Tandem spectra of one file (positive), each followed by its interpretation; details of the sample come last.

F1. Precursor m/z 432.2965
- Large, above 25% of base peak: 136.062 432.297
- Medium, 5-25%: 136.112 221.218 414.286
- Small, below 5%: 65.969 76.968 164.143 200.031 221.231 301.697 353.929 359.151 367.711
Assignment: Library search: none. Candidate ion formulas, none certain: C23H38N5O3+ (41% of fragment height). Top candidate: [M+H]+ of C23H37N5O3. Assuming C23H38N5O3+: main product ions: 414.286 C23H36N5O2+, 164.143 C11H18N+, 136.112 C9H14N+, 136.062 C5H6N5+. Retention 7.9 min.

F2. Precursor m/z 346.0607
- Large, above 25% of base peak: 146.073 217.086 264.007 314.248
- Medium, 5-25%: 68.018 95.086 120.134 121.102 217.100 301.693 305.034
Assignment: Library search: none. No formula scored well. Fragments with one fitting formula: 121.102 C9H13+, 95.086 C7H11+. Retention 7.9 min.

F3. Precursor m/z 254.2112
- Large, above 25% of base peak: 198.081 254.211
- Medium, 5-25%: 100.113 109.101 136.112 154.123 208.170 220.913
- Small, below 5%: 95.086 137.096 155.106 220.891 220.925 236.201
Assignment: Best ion formula, uncertain: C15H28NO2+. Retention 7.9 min.

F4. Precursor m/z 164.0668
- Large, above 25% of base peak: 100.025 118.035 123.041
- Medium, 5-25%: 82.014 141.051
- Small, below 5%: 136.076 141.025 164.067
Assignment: Probably not a sample metabolite as such: magnesium adduct ion, MgC6H10N3O+. Confidence 0.56. Retention 7.9 min.

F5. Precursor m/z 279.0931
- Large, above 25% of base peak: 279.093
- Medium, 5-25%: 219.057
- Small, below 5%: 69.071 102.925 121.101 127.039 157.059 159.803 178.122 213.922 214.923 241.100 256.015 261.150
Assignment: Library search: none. No formula scored well. Retention 7.9 min.

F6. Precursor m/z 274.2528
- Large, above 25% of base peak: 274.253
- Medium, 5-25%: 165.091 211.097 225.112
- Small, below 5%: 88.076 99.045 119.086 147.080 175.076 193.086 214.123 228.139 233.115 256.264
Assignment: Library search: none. No formula scored well. Fragments with one fitting formula: 119.086 C9H11+. Retention 7.9 min.

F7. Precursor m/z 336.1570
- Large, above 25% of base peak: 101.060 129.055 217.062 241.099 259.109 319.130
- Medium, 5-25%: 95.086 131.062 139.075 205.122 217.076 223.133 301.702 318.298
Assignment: C15H27ClNO5+; most likely C15H23ClO5 as [M+NH4]+. No structure assigned. Confidence 0.75. Retention 8.0 min.
Peaks:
259.109: C13H20ClO3+
241.099: C13H18ClO2+
223.133: C13H19O3+
217.062: C10H14ClO3+
205.122: C13H17O2+
139.075: C8H11O2+
131.062: C7H12Cl+
129.055: C6H9O3+
101.060: C5H9O2+
95.086: C7H11+

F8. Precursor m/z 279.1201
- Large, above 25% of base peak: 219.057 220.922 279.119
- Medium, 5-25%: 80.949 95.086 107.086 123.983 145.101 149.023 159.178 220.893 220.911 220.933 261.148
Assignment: Ion formula C13H20NaO5+; adduct and structure open. Another ion of the same compound would help confirm this. Retention 8.0 min.

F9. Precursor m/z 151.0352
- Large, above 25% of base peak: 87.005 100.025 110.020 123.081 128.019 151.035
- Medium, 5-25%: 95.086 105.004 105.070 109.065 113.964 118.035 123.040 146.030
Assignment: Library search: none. No formula scored well. Mass differences fit CO to 123.040. Retention 8.0 min.

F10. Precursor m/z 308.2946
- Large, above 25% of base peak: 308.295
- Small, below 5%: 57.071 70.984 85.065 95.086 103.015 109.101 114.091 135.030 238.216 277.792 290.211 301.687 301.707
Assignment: Best ion formula, uncertain: C20H38NO+. Confidence 0.66. Retention 8.0 min.
Peaks:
308.295: C20H38NO+ precursor
238.216: C15H28NO+
114.091: C6H12NO+
109.101: C8H13+
95.086: C7H11+
85.065: C5H9O+
57.071: C4H9+

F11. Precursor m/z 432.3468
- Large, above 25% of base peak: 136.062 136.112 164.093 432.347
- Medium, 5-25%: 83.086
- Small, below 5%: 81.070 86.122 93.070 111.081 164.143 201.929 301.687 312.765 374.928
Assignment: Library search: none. No formula scored well. Fragments with one fitting formula: 164.143 C11H18N+, 164.093 C7H10N5+, 136.112 C9H14N+, 136.062 C5H6N5+, 111.081 C7H11O+, 83.086 C6H11+. Often a marker: 136.062 (protonated adenine); isomers are possible. Retention 8.1 min.

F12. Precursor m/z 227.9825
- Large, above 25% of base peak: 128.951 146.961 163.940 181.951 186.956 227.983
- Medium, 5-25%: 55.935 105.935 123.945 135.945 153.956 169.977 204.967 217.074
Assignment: Likely inorganic or metal-containing ion. Confidence 0.80. Retention 8.1 min.

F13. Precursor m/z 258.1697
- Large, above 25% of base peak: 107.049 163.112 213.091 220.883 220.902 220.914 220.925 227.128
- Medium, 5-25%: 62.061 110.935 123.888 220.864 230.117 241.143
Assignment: Ion formula C13H24NO4+; adduct and structure open. Retention 8.1 min.

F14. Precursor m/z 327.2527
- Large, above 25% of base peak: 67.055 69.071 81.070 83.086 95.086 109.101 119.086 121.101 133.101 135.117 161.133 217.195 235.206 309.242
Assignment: Tentatively the lipid MG 16:2 (C19H34O4, [M+H]+). Confidence 0.68. Retention 8.2 min.
Peaks:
235.206: C16H27O+
217.195: C16H25+
161.133: C12H17+
135.117: C10H15+
133.101: C10H13+
121.101: C9H13+
119.086: C9H11+
109.101: C8H13+
95.086: C7H11+
83.086: C6H11+
81.070: C6H9+
69.071: C5H9+
67.055: C5H7+

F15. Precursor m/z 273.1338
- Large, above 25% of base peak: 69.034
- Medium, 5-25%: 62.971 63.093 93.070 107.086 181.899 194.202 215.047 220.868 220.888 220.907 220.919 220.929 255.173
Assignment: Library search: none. No formula scored well. Fragments with one fitting formula: 107.086 C8H11+, 93.070 C7H9+. Retention 8.2 min.

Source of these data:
Source given for the study: Synechococcus and Environmental
MS platform: Q-Exactive HF
Preparation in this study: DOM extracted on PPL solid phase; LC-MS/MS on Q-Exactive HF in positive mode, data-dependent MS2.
Method: Q-Exactive HF, positive mode, MS2
Project: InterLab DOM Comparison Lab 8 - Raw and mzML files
